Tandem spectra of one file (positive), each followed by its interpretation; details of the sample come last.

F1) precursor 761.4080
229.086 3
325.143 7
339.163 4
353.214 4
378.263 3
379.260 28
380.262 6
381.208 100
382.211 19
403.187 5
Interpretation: Tentative composition C48H57O8+. It comes off at 8.9 min.
Annotated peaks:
  m/z 325.143 C20H21O4+
  m/z 353.214 C23H29O3+
  m/z 381.208 C24H29O4+

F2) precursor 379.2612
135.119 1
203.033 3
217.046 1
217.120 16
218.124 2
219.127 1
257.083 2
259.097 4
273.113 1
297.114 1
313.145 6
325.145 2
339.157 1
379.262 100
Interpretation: The ion is C24H36NaO2+. This ion alone may not settle the call. It comes off at 8.7 min.

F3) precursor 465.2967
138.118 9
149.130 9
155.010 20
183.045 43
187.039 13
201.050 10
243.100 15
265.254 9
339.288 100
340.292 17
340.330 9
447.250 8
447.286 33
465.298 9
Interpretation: Tentative composition C23H46O7P+. It comes off at 9.0 min.
Chance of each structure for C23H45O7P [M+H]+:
  CCCCCCCCC=CCCCCCCCC(=O)OCC(O)COP(=O)(O)OCC 38%
  CCCCCCCCC=CCCCCCCCC(=O)OCC(O)COP(=O)(OC)OC 14%
  other 48%
Annotated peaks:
  m/z 155.010 C3H8O5P+
  m/z 243.100 C8H20O6P+
  m/z 265.254 C18H33O+
  m/z 339.288 C21H39O3+ loss of C2H7O4P
  m/z 447.286 C23H44O6P+ loss of H2O
  m/z 465.298 C23H46O7P+ (precursor)

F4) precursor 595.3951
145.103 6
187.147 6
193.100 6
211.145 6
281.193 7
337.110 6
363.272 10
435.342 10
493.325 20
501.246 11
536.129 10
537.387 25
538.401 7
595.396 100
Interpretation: No annotation. It comes off at 8.8 min.

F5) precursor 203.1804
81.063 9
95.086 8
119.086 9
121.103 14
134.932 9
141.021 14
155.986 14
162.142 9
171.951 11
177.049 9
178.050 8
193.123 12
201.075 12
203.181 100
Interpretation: Tentative composition C15H23+. A better scan would help confirm this. It comes off at 9.0 min.

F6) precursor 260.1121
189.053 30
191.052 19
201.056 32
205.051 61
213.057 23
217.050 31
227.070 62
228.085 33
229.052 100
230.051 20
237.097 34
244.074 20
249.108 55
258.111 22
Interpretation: Likely calcium adduct ion: CaC11H24O2S+. It comes off at 8.8 min.

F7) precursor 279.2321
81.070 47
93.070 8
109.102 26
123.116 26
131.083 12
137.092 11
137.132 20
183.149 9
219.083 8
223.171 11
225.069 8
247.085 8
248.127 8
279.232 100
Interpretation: Tentative composition C18H31O2+. It comes off at 9.0 min.

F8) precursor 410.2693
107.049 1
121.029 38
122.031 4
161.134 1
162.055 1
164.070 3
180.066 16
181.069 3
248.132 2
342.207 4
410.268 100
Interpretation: Tentative composition C26H36NO3+. It comes off at 8.8 min.
Annotated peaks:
  m/z 121.029 C7H5O2+
  m/z 164.070 C9H10NO2+
  m/z 180.066 C9H10NO3+
  m/z 342.207 C21H28NO3+ loss of C5H8
  m/z 410.268 C26H36NO3+ (precursor)

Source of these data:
Source: Citrus sinensis
Acquired on: maXis 4G
Preparation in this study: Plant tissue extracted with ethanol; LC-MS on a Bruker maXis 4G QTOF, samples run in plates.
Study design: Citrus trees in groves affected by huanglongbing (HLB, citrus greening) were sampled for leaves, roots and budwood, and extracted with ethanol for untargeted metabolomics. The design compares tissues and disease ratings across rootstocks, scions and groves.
Strain: Parson Brown
Material: Roots
Hlb disease rating: 4.5
Health: Sick
Genotype: rootstock: Sour Orange
Study: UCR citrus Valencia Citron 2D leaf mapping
